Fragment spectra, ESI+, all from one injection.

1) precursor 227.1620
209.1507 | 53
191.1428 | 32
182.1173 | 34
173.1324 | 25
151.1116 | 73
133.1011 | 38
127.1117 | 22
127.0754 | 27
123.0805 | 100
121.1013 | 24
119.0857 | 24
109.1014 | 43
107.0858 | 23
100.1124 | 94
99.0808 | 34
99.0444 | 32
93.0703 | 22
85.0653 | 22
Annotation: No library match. No formula scored well. Mass differences fit H2O to 209.1507. By mass alone: 151.1116 C10H15O+. tR 145 s.

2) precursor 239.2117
239.2114 | 100 C14H27N2O+ (precursor)
221.1170 | 10
161.0960 | 5
157.1334 | 49 C8H17N2O+
137.0960 | 7 C9H13O+
125.0961 | 5 C8H13O+
123.0805 | 14 C8H11O+
112.1123 | 37 C7H14N+
109.0651 | 5 C7H9O+
107.0858 | 5 C8H11+
104.0498 | 8 C7H6N+
100.1124 | 14 C6H14N+
99.0444 | 8
95.0495 | 6 C6H7O+
94.0655 | 16 C6H8N+
85.0289 | 5
83.0860 | 5 C6H11+
75.0559 | 6 C2H7N2O+
Annotation: Ion formula probably C14H27N2O+. The call may need more than this one scan. tR 160 s.

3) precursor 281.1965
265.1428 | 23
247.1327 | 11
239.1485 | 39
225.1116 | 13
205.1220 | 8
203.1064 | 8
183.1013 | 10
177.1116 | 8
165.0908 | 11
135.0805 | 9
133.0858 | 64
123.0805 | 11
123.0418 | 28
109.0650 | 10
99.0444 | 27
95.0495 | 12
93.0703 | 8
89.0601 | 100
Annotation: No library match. Candidate ion formulas, none certain: C13H29O6+ (score 0.22, explains 69%). By mass alone: 133.0858 C6H13O3+, 89.0601 C4H9O2+. tR 149 s.

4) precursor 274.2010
274.2010 | 100 C14H28NO4+ (precursor)
241.1428 | 1
191.0817 | 2
176.0728 | 1
173.0732 | 1
167.1065 | 3
141.0910 | 2 C8H13O2+
127.0753 | 2 C7H11O2+
123.0805 | 2 C8H11O+
121.1013 | 2 C9H13+
118.0865 | 11 C5H12NO2+
109.0650 | 1 C7H9O+
99.0444 | 2 C5H7O2+
95.0861 | 3 C7H11+
95.0496 | 1 C6H7O+
93.0702 | 1 C7H9+
85.0654 | 2 C5H9O+
81.0704 | 2 C6H9+
Annotation: Ion formula probably C14H28NO4+. tR 162 s.

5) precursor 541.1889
331.1534 | 6 C19H23O5+
307.1176 | 3
289.1061 | 6 C16H17O5+
287.1275 | 4
223.0958 | 4
220.1046 | 6
219.1013 | 21 C13H15O3+
209.0804 | 4 C11H13O4+
199.0598 | 4 C9H11O5+
189.0907 | 5 C12H13O2+
182.0528 | 12
181.0882 | 4
181.0493 | 100 C9H9O4+
155.0701 | 3
151.0752 | 5 C9H11O2+
Annotation: Ion formula probably C23H34NaO13+. The call may need more than this one scan. tR 149 s.

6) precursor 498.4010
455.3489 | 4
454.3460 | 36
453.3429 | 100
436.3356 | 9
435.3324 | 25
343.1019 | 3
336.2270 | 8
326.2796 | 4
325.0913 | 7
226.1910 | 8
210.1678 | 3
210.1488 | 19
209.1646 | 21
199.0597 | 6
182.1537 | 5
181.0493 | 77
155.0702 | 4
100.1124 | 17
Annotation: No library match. No formula scored well. Mass differences fit C2H7N to 453.3429. By mass alone: 100.1124 C6H14N+. tR 151 s.

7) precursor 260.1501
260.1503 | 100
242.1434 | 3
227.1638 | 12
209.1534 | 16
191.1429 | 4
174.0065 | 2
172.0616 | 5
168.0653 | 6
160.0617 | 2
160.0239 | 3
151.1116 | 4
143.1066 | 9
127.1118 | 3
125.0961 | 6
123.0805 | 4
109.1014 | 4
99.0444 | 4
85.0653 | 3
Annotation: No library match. No formula scored well. By mass alone: 160.0617 C7H6N5+, 151.1116 C10H15O+, 143.1066 C8H15O2+, 127.1118 C8H15O+, 125.0961 C8H13O+, 123.0805 C8H11O+, 109.1014 C8H13+, 99.0444 C5H7O2+, 85.0653 C5H9O+. tR 155 s.

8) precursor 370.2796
325.2216 | 23 C15H33O7+
284.1832 | 11
283.1747 | 61 C12H27O7+
210.1569 | 13
209.1534 | 100
191.1428 | 36 C13H19O+
177.1120 | 14 C8H17O4+
165.1273 | 35 C11H17O+
151.1115 | 17 C10H15O+
149.1323 | 15 C11H17+
137.0960 | 41 C9H13O+
135.0804 | 20 C9H11O+
133.1028 | 66
133.0874 | 34
121.1013 | 11 C9H13+
107.0858 | 12 C8H11+
89.0602 | 40 C4H9O2+
85.0289 | 19 C4H5O2+
Annotation: Ion formula probably C17H40NO7+. The call may need more than this one scan. tR 157 s.

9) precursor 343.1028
325.0906 | 5 C15H17O8+
211.0754 | 6 C14H11O2+
199.0598 | 3
182.0528 | 12
181.0494 | 100 C9H9O4+
163.0753 | 3
155.0702 | 6 C8H11O3+
140.0468 | 5
133.0859 | 3
109.0651 | 3
99.0445 | 5 C5H7O2+
97.0287 | 3
95.0495 | 3
89.0602 | 4
81.0340 | 5 C5H5O+
Annotation: Tentatively COc1cc(C(=O)OCC2OC(O)C(O)C(O)C2O)cc(OC)c1O or a related isomer (C15H20O10, [M+H-H2O]+). tR 147 s.
Possible structures for C15H20O10 [M+H-H2O]+ (probability): COc1cc(C(=O)OCC2OC(O)C(O)C(O)C2O)cc(OC)c1O 0.38 | Benzoic acid + 1O, 2MeO, O-Hex, COc1cc(C(=O)OC2OC(CO)C(O)C(O)C2O)cc(OC)c1O 0.06 | none of these 0.56

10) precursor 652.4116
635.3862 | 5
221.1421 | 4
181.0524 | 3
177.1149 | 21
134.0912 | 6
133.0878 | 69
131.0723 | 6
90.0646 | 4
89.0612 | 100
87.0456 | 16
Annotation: Ion formula probably C28H62NO15+. Another ion of the same compound would help confirm this. Much of the strong signal is not assigned to this ion. tR 156 s.

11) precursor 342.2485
325.2215 | 8 C15H33O7+
325.0912 | 8
297.1116 | 5
284.1780 | 5
283.1746 | 31 C12H27O7+
199.0598 | 4
182.0526 | 9
181.0493 | 100
177.1119 | 9 C8H17O4+
155.0701 | 5 C8H11O3+
140.0466 | 5
133.0858 | 29 C6H13O3+
109.0286 | 4 C6H5O2+
89.0601 | 43 C4H9O2+
85.0289 | 4
81.0340 | 7 C5H5O+
Annotation: Ion C15H36NO7+, likely [M+NH4]+ of C15H32O7; structure open. Likely class: Organooxygen compounds. tR 157 s.
Possible structures for C15H32O7 [M+NH4]+ (probability): CCCOCCOCCOCCOCCOCCOCCO 0.38 | CC(C)OCCOCCOCCOCCOCCOCCO 0.04 | none of these 0.58

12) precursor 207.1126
207.1157 | 27
161.0958 | 4
151.1115 | 6 C10H15O+
149.0979 | 7
137.0959 | 4 C9H13O+
133.1028 | 6
123.0805 | 6 C8H11O+
114.0551 | 11 C5H8NO2+ from *C(=O)N1CCOCC1
109.0650 | 3
107.0870 | 4
99.0443 | 4 C5H7O2+
89.0804 | 5
88.0761 | 100 C4H10NO+ from *N1CCOCC1
Annotation: [M+H]+ of C11H14N2O2, probably N-phenylmorpholine-4-carboxamide, O=C(Nc1ccccc1)N1CCOCC1. Likely class: Benzene and substituted derivatives. tR 150 s.
Possible structures for C11H14N2O2 [M+H]+ (probability): N-phenylmorpholine-4-carboxamide, O=C(Nc1ccccc1)N1CCOCC1 0.82 | none of these 0.18

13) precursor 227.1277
227.1274 | 100 C12H19O4+ (precursor)
209.1653 | 8
191.1063 | 8 C12H15O2+
189.1119 | 26 C9H17O4+
151.1116 | 10 C10H15O+
135.0803 | 8 C9H11O+
125.0961 | 47 C8H13O+
123.0805 | 12 C8H11O+
121.1012 | 8 C9H13+
109.1014 | 27 C8H13+
107.0858 | 17 C8H11+
101.0601 | 9 C5H9O2+
100.1124 | 50
99.0444 | 10 C5H7O2+
97.1015 | 29 C7H13+
93.0703 | 9 C7H9+
83.0860 | 10 C6H11+
81.0704 | 12 C6H9+
Annotation: Ion C12H19O4+, likely [M+H]+ of C12H18O4; structure open. tR 161 s.

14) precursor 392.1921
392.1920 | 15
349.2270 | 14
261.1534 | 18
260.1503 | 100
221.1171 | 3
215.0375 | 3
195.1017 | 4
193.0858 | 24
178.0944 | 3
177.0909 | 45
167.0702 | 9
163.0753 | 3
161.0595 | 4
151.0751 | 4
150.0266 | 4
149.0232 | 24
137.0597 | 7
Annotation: Likely magnesium adduct ion: MgC16H33N2O5Cl+. tR 155 s.

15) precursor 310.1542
310.1544 | 100 C18H20N3O2+ (precursor)
293.1500 | 3
292.1438 | 13 C18H18N3O+
264.1491 | 7 C17H18N3+
237.0905 | 13 C16H13O2+
212.1181 | 8 C13H14N3+
211.0784 | 4
172.0417 | 4
146.0599 | 4 C9H8NO+
135.0804 | 3 C9H11O+
127.1117 | 4 C8H15O+
127.0754 | 3 C7H11O2+
125.0962 | 13 C8H13O+
123.0805 | 5 C8H11O+
109.0651 | 4 C7H9O+
107.0858 | 5 C8H11+
99.0444 | 6 C5H7O2+
93.0703 | 3 C7H9+
Annotation: Ion C18H20N3O2+, likely [M+H]+ of C18H19N3O2; structure open. This scan alone may not settle the call. tR 154 s.

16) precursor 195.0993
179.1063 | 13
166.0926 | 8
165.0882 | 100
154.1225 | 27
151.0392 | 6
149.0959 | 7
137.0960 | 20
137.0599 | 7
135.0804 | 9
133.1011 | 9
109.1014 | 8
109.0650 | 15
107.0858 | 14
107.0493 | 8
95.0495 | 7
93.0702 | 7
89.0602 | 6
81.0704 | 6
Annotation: Ion C11H15O3+, likely [M+H]+ of C11H14O3; structure open. tR 144 s.

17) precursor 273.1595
273.1594 | 62 C16H21N2O2+ (precursor)
190.0692 | 12
189.0657 | 100 C10H9N2O2+
182.1174 | 14 C10H16NO2+
176.0704 | 44 C10H10NO2+
168.0654 | 13
139.0752 | 6 C8H11O2+
100.0397 | 5 C4H6NO2+
95.0859 | 5 C7H11+
85.1016 | 3
83.0860 | 6 C6H11+
Annotation: Ion formula probably C16H21N2O2+. tR 156 s.

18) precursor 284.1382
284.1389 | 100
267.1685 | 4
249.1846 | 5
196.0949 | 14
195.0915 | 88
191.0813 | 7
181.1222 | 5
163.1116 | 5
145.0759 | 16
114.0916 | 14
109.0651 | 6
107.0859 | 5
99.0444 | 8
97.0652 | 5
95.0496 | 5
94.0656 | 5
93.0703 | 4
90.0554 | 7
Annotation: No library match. Candidate ion formulas, none certain: C16H18N3O2+ (score 0.14, explains 86%). By mass alone: 163.1116 C11H15O+, 145.0759 C9H9N2+, 114.0916 C6H12NO+, 109.0651 C7H9O+, 107.0859 C8H11+, 99.0444 C5H7O2+, 97.0652 C6H9O+, 95.0496 C6H7O+, 94.0656 C6H8N+, 90.0554 C3H8NO2+. tR 154 s.

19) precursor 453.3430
453.3425 | 60 C24H45N4O4+ (precursor)
436.3347 | 13
435.3327 | 40 C24H43N4O3+
325.0907 | 5
322.2485 | 24 C18H32N3O2+
228.1590 | 6 C12H22NO3+
227.0946 | 5
226.1912 | 6 C12H24N3O+
212.1182 | 8 C13H14N3+
209.1647 | 22 C12H21N2O+
199.1381 | 5
199.0601 | 7
181.0494 | 100 C9H9O4+
155.0705 | 10 C8H11O3+
123.0444 | 5 C7H7O2+
114.0915 | 21 C6H12NO+
96.0812 | 6 C6H10N+
95.0505 | 4
Annotation: Tentatively O=C1CCCCCNC(=O)CCCCCNC(=O)CCCCCNC(=O)CCCCCN1 or a related isomer (C24H44N4O4, [M+H]+). tR 145 s.
Possible structures for C24H44N4O4 [M+H]+ (probability): O=C1CCCCCNC(=O)CCCCCNC(=O)CCCCCNC(=O)CCCCCN1 0.38 | CC1CCCC(=O)NCCCCCC(=O)NCCCCCC(=O)NCCCCCC(=O)N1 (in silico) 0.03 | none of these 0.59

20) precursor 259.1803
259.1801 | 94 C16H23N2O+ (precursor)
243.1223 | 16
225.1119 | 8
207.1369 | 6
207.1014 | 21
183.1014 | 14
179.1062 | 7
178.0861 | 8
176.0911 | 11
175.0865 | 100 C10H11N2O+
165.0909 | 5
161.0958 | 3
147.0916 | 4 C9H11N2+
143.1066 | 39
125.0961 | 14 C8H13O+
123.0806 | 4 C8H11O+
107.0858 | 5 C8H11+
99.0444 | 4
Annotation: Ion formula probably C16H23N2O+. tR 149 s.

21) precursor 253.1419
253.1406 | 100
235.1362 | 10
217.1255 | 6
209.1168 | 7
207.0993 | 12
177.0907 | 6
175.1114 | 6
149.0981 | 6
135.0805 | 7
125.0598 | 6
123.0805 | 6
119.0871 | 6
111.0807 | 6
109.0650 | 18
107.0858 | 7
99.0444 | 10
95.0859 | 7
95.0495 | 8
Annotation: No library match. No formula scored well. Mass differences fit C2H6O to 207.0993. By mass alone: 135.0805 C9H11O+, 125.0598 C7H9O2+, 123.0805 C8H11O+, 111.0807 C7H11O+, 109.0650 C7H9O+, 107.0858 C8H11+, 99.0444 C5H7O2+, 95.0859 C7H11+, 95.0495 C6H7O+. tR 160 s.

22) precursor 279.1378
279.1383 | 100 C19H19O2+ (precursor)
263.1232 | 15
261.1276 | 29 C19H17O+
251.1057 | 6 C17H15O2+
238.0990 | 9 C16H14O2+•
237.0908 | 32 C16H13O2+
225.0907 | 20 C15H13O2+
223.0752 | 10 C15H11O2+
219.0836 | 7
211.0752 | 22 C14H11O2+
199.0751 | 6 C13H11O2+
195.0915 | 18
188.0704 | 27
174.0548 | 22
146.0601 | 8
109.0651 | 7 C7H9O+
99.0444 | 9 C5H7O2+
95.0495 | 6 C6H7O+
Annotation: Ion C19H19O2+, likely [M+H]+ of C19H18O2; structure open. tR 152 s.
Possible structures for C19H18O2 [M+H]+ (probability): Oc1ccc2cc1-c1cc(ccc1O)CCC=CC=CC2 0.10 | Oc1ccc2cc1Oc1ccc(cc1)CCC=CC=CC2 0.08 | none of these 0.82

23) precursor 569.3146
569.3138 | 100 C24H50NaO13+ (precursor)
249.1118 | 5 C14H17O4+
220.1047 | 4
219.1013 | 37 C13H15O3+
189.0908 | 4 C12H13O2+
181.0494 | 2 C9H9O4+
Annotation: [M+Na]+ of C24H50O13, probably dodecaethylene glycol, OCCOCCOCCOCCOCCOCCOCCOCCOCCOCCOCCOCCO. Likely class: Organooxygen compounds. Another ion of the same compound would help confirm this. tR 146 s.

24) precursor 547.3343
248.1645 | 12
206.0479 | 6
182.1931 | 4
181.0493 | 11 C9H9O4+
177.1122 | 16 C8H17O4+ from *CCOCCOCCOCCO
149.0616 | 5
134.0910 | 4
133.0859 | 60 C6H13O3+ from *CCOCCOCCO
131.0718 | 4
107.0717 | 3
103.0394 | 6 C4H7O3+
100.1134 | 4
90.0645 | 4
89.0602 | 100 C4H9O2+ from *CCOCCO
87.0445 | 12 C4H7O2+
Annotation: [M+H]+ of C24H50O13, probably dodecaethylene glycol, OCCOCCOCCOCCOCCOCCOCCOCCOCCOCCOCCOCCO. Likely class: Organooxygen compounds. tR 147 s.
Possible structures for C24H50O13 [M+H]+ (probability): dodecaethylene glycol, OCCOCCOCCOCCOCCOCCOCCOCCOCCOCCOCCOCCO 0.81 | none of these 0.19

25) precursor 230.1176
230.1174 | 14 C14H16NO2+ (precursor)
214.0860 | 15 C13H12NO2+
212.1643 | 17
202.0861 | 17 C12H12NO2+
187.0623 | 5
186.0912 | 9 C12H12NO+
167.1067 | 7
149.0428 | 10
148.0392 | 100 C8H6NO2+
146.0446 | 5
130.0291 | 11
125.0961 | 5 C8H13O+
109.1014 | 11 C8H13+
107.0859 | 5 C8H11+
95.0859 | 5 C7H11+
85.0653 | 5 C5H9O+
83.0861 | 33 C6H11+
81.0704 | 7 C6H9+
Annotation: Ion C14H16NO2+, likely [M+H]+ of C14H15NO2; structure open. tR 161 s.

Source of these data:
Organism listed for the study: Bike
Acquired on: Q Exactive
Study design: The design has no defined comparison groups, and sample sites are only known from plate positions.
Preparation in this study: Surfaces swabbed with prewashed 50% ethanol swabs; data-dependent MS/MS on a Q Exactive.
Extract: 50% ethanol swab
Setting: bike and helmet surfaces
Material: swab of bike, helmet or lock surface
Project: Wide MS Course Human Habitat Group 1
